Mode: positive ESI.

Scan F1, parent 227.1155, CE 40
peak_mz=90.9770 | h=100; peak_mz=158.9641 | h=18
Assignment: Composition C12H16N2NaO+; not identified further. Another ion of the same compound would help confirm this. Some main peaks are unassigned, so the spectrum may be mixed. The spectrum may be mixed. Retention time: 413 s.

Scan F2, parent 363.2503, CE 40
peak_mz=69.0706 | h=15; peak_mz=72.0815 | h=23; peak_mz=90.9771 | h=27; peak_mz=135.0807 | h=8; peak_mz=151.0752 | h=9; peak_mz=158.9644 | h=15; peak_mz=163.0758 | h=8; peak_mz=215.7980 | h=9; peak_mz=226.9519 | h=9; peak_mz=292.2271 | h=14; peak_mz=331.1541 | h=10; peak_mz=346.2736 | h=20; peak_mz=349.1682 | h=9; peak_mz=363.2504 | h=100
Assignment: Composition C20H36NaO4+; not identified further. Another ion of the same compound would help confirm this. The spectrum may be mixed. Retention time: 414 s.

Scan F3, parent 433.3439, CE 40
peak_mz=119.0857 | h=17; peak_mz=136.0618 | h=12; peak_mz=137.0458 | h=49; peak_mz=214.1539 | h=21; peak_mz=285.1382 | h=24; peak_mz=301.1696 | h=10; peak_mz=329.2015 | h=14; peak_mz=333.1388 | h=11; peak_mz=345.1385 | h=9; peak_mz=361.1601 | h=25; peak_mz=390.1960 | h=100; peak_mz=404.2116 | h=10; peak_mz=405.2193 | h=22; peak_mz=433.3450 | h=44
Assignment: Best ion formula, uncertain: C29H46NaO+. Another ion of the same compound would help confirm this. Some main peaks are unassigned, so the spectrum may be mixed. Retention time: 413 s.

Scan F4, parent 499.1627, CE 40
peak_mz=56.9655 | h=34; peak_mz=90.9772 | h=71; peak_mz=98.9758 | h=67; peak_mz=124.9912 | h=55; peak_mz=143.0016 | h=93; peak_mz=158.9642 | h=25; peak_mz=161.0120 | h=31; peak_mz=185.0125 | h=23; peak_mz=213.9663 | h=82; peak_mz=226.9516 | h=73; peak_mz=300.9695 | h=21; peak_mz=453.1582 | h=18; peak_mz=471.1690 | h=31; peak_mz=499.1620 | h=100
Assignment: Mass differences fit CO to 471.1690. The spectrum may be mixed. Retention time: 414 s.

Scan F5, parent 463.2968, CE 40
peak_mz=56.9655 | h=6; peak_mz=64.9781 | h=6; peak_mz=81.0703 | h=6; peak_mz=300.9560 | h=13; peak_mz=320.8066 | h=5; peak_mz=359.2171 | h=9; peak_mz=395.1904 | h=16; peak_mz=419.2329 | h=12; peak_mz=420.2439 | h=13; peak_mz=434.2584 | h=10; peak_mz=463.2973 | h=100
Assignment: Composition C29H44KO2+; not identified further. Another ion of the same compound would help confirm this. Retention time: 413 s.

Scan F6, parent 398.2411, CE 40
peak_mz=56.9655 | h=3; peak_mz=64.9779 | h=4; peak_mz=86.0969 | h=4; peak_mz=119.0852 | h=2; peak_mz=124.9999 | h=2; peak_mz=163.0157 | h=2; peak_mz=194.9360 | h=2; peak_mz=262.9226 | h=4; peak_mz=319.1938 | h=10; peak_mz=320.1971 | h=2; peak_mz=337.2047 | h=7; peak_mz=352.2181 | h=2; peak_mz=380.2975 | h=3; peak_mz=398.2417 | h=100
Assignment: Best ion formula, uncertain: C21H33N3NaO3+. Another ion of the same compound would help confirm this. The spectrum may be mixed. Retention time: 413 s.

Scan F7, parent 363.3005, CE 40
peak_mz=69.0705 | h=18 | ann=C5H9+; peak_mz=72.0814 | h=26 | ann=C4H10N+; peak_mz=90.9771 | h=25; peak_mz=135.0804 | h=11 | ann=C9H11O+; peak_mz=151.0753 | h=12 | ann=C9H11O2+; peak_mz=158.9641 | h=14; peak_mz=163.0752 | h=12 | ann=C10H11O2+; peak_mz=226.9514 | h=9; peak_mz=275.2010 | h=7 | ann=C18H27O2+; peak_mz=292.2272 | h=16 | ann=C18H30NO2+; peak_mz=331.1552 | h=7; peak_mz=346.2740 | h=25 | ann=C22H36NO2+; peak_mz=349.1674 | h=8; peak_mz=363.3003 | h=100 | ann=C22H39N2O2+ precursor
Assignment: Likely formula C22H38N2O2 ([M+H]+, ion C22H39N2O2+). (p = 0.76) The spectrum may be mixed. Retention time: 413 s.

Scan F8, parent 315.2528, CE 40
peak_mz=55.0549 | h=20 | ann=C4H7+; peak_mz=67.0549 | h=62 | ann=C5H7+; peak_mz=69.0704 | h=24 | ann=C5H9+; peak_mz=81.0704 | h=86 | ann=C6H9+; peak_mz=93.0703 | h=27 | ann=C7H9+; peak_mz=95.0859 | h=87 | ann=C7H11+; peak_mz=109.1015 | h=46 | ann=C8H13+; peak_mz=123.1167 | h=24 | ann=C9H15+; peak_mz=135.1167 | h=22 | ann=C10H15+; peak_mz=215.7930 | h=19; peak_mz=261.2215 | h=31 | ann=C18H29O+; peak_mz=279.2314 | h=100; peak_mz=297.2424 | h=28 | ann=C18H33O3+; peak_mz=301.0591 | h=19
Assignment: Composition C18H35O4+; not identified further. Likely class: Fatty Acyls. (p = 1.00). Retention time: 414 s.

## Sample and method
Sample origin: Triticum aestivum
Acquired on: Thermo Q Exactive HF-X Orbitrap
Strain: Zhoumai 22
Material: grain
Method: positive polarity, C18
Extract: 80% methanol
Run details: sample source: wheat grains; cultivar: ZM22
Title: Comparative untargeted metabolomics analysis the wheat grains in cultivars zhengmai 7698 and zhoumai 22
